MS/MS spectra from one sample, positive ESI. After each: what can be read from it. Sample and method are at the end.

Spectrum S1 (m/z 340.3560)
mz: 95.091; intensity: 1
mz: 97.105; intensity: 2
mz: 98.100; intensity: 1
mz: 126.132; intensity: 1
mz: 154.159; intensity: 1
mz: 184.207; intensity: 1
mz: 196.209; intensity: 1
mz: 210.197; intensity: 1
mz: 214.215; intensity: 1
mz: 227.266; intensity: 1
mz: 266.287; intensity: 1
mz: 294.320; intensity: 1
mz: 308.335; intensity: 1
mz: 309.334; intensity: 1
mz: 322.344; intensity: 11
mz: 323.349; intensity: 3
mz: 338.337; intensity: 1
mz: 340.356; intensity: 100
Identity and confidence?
Tentative composition C22H46NO+. A better scan would help confirm this. It comes off at 9.5 min.

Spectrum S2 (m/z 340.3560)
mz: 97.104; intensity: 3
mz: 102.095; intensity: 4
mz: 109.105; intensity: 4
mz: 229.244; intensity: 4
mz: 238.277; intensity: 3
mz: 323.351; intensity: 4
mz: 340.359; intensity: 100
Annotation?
Tentative composition C22H46NO+. A better scan would help confirm this. It comes off at 9.5 min.

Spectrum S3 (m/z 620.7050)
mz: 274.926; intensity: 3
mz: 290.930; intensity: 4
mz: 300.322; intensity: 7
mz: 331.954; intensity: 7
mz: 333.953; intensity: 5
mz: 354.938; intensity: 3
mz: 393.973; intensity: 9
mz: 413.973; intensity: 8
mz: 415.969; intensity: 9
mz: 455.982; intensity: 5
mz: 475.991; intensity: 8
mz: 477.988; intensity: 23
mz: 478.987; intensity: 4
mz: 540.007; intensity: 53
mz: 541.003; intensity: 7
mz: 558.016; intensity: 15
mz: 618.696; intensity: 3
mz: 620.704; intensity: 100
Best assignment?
Reads as inorganic or metal-containing ion. A better scan would help confirm this. It comes off at 9.6 min.

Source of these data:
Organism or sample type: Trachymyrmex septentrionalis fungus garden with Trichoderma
Acquired on: impact
This injection: treatment: Trichoderma sp. JKS1879; material: fungus garden; extract: dichloromethane-methanol 2:1
Dataset: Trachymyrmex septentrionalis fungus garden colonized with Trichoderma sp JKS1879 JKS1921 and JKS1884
Tags: Fungus garden, Trichoderma
Accession: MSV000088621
